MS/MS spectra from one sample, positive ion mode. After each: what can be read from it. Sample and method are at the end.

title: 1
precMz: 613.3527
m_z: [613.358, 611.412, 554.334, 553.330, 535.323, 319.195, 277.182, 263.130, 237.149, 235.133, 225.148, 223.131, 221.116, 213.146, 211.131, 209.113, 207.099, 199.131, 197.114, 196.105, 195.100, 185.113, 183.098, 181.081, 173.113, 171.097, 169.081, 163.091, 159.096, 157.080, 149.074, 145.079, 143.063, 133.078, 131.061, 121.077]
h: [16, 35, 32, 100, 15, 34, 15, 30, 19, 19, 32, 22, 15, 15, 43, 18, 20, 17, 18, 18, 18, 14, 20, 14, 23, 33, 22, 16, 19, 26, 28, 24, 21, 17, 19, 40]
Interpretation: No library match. No formula scored well. Mass differences fit C2H4O2 to 553.330. It comes off at 7.3 min.

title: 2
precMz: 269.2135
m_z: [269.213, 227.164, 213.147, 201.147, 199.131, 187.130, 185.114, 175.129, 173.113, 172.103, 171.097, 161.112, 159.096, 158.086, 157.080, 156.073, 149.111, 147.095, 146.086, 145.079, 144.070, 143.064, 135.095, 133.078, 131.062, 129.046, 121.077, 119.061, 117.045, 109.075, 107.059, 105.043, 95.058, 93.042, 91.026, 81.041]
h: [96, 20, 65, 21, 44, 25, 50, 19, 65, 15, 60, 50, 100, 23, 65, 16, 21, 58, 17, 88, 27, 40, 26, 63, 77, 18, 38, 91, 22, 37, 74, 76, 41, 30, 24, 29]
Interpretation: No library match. No formula scored well. It comes off at 7.3 min.

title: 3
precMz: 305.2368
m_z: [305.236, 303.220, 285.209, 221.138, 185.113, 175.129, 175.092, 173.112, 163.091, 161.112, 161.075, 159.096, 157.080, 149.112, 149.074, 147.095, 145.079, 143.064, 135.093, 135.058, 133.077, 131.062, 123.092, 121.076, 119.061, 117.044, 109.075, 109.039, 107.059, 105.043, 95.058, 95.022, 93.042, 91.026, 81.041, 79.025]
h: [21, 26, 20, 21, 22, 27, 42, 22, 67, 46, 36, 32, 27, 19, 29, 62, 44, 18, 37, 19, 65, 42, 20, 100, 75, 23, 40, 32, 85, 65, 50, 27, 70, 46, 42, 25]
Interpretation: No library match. No formula scored well. It comes off at 7.2 min.

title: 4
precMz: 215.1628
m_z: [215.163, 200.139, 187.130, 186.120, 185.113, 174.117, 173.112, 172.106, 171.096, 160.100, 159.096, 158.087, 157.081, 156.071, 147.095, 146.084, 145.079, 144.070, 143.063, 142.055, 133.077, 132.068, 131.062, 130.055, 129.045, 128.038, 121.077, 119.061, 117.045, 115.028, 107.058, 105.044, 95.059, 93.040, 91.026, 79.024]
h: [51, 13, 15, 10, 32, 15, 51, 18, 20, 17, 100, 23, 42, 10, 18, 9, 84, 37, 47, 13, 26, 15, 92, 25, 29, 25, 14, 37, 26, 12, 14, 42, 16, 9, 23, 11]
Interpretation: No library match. No formula scored well. It comes off at 6.9 min.

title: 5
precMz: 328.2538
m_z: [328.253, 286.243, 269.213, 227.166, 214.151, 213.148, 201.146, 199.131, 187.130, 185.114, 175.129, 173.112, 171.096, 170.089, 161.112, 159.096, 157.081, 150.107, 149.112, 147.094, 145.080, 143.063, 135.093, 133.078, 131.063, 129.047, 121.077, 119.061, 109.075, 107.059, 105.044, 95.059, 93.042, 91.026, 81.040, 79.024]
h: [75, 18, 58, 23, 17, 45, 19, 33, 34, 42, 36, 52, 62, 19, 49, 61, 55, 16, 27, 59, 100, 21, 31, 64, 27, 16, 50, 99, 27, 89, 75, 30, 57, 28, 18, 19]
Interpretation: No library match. No formula scored well. Mass differences fit C2H2O to 286.243. Small ions: 119.061 C7H7N2+. It comes off at 7.4 min.

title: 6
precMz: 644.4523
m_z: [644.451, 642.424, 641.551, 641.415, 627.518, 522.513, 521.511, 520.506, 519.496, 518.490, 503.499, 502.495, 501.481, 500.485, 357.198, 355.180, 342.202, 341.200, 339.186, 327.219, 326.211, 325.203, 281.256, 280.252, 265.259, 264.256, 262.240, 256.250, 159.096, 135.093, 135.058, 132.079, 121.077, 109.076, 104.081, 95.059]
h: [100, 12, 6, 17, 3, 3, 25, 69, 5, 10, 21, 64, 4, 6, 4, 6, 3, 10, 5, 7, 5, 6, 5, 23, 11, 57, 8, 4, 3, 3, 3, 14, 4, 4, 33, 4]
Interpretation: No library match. No formula scored well. Small ions: 109.076 C6H9N2+. It comes off at 7.0 min.

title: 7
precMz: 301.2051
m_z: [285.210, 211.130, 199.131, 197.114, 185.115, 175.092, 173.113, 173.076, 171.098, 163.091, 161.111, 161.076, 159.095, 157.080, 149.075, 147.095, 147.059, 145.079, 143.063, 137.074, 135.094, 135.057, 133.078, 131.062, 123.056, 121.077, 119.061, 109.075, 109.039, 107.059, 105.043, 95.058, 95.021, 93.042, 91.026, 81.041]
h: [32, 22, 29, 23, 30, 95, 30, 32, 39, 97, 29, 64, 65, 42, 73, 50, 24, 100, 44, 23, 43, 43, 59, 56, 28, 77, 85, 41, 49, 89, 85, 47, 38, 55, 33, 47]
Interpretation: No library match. No formula scored well. It comes off at 7.0 min.

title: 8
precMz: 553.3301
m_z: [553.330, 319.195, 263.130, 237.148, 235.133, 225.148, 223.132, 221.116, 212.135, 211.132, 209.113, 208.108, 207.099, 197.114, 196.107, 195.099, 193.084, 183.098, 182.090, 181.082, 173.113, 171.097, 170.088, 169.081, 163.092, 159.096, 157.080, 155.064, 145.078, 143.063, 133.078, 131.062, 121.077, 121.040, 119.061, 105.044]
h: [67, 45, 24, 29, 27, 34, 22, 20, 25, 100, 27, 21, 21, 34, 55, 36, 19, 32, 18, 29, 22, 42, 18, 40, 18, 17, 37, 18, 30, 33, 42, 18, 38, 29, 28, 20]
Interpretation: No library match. No formula scored well. Small ions: 119.061 C7H7N2+. It comes off at 7.2 min.

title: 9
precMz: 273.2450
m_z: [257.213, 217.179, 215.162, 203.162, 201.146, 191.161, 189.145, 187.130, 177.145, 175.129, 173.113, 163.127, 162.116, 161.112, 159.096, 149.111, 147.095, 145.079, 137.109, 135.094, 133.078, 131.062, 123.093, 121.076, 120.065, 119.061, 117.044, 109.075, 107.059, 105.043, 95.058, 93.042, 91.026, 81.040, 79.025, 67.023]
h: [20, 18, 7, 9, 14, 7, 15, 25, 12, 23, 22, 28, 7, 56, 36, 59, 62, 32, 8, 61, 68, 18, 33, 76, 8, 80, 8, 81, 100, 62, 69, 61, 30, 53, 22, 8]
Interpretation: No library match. No formula scored well. It comes off at 7.3 min.

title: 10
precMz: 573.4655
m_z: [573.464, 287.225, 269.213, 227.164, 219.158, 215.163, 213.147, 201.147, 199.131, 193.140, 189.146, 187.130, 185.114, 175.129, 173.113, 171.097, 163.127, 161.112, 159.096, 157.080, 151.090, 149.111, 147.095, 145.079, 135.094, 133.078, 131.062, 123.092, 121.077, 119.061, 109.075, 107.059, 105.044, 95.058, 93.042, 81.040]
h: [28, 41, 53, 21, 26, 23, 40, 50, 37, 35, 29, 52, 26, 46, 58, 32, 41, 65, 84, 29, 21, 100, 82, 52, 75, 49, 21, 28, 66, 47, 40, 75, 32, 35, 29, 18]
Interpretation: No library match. No formula scored well. Small ions: 119.061 C7H7N2+. It comes off at 7.3 min.

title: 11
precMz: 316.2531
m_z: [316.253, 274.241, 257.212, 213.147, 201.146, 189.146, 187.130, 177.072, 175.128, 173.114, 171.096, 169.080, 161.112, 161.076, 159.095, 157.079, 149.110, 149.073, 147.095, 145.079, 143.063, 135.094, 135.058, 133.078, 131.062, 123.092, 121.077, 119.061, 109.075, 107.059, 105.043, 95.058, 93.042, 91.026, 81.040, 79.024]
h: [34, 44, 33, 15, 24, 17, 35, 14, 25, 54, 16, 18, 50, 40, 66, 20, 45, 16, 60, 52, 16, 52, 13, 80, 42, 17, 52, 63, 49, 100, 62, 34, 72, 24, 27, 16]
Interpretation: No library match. No formula scored well. Mass differences fit C2H2O to 274.241. It comes off at 7.3 min.

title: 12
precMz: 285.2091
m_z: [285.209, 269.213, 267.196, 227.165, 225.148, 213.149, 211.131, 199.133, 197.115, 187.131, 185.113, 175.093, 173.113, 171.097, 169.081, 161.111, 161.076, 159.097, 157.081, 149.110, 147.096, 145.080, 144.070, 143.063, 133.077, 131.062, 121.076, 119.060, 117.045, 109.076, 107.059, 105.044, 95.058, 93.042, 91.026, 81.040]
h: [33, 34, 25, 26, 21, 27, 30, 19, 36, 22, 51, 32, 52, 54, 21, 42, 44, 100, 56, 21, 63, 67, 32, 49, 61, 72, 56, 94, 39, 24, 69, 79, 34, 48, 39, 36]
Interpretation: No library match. No formula scored well. Small ions: 119.060 C7H7N2+, 117.045 C7H5N2+, 109.076 C6H9N2+. It comes off at 7.2 min.

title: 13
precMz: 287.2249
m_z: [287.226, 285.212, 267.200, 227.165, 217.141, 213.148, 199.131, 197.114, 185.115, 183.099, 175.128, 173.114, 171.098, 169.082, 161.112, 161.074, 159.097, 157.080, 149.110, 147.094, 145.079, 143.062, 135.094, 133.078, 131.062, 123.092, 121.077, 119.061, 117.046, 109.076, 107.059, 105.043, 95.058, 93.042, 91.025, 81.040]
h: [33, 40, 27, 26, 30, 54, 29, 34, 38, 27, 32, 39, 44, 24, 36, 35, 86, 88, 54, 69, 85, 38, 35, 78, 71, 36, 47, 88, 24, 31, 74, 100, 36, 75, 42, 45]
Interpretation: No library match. No formula scored well. Small ions: 123.092 C7H11N2+, 109.076 C6H9N2+. It comes off at 7.2 min.

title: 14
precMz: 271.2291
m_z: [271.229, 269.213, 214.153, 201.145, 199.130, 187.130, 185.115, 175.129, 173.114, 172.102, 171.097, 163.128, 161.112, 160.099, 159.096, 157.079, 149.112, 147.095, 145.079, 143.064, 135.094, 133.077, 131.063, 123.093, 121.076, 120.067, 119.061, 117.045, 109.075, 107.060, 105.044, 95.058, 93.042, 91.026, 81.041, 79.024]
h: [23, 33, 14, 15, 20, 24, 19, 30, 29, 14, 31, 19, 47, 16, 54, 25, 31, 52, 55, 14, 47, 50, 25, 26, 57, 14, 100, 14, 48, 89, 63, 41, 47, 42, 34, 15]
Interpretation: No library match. No formula scored well. It comes off at 7.2 min.

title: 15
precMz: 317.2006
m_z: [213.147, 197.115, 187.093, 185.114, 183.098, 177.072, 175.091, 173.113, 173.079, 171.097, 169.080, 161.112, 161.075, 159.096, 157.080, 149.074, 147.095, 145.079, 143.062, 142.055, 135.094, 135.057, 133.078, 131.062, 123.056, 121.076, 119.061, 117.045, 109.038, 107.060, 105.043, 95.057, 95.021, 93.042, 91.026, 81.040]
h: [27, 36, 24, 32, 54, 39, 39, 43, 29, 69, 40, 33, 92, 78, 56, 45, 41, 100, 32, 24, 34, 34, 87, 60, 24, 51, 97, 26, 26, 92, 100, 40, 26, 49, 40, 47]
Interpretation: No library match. No formula scored well. Small ions: 119.061 C7H7N2+, 117.045 C7H5N2+. It comes off at 7.1 min.

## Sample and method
Organism or sample type: Sarcophyton glaucum
Acquired on: maXis
Study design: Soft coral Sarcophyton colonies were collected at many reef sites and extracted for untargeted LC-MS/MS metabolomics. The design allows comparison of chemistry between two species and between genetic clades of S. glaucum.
Preparation in this study: Dried coral extracted with dichloromethane-methanol (1:1); internal standard added; reverse-phase C18 LC, ESI positive, maXis QTOF.
Sample: latitude and longitude as deposited: 7.21 N, 134.38 E; genotype: clade D; extract: dichloromethane-methanol (1:1); material: soft coral tissue, dried; method: C18 reverse phase, ESI positive, maXis
Project: Sarcophyton coral samples from Palau
Tags: coral
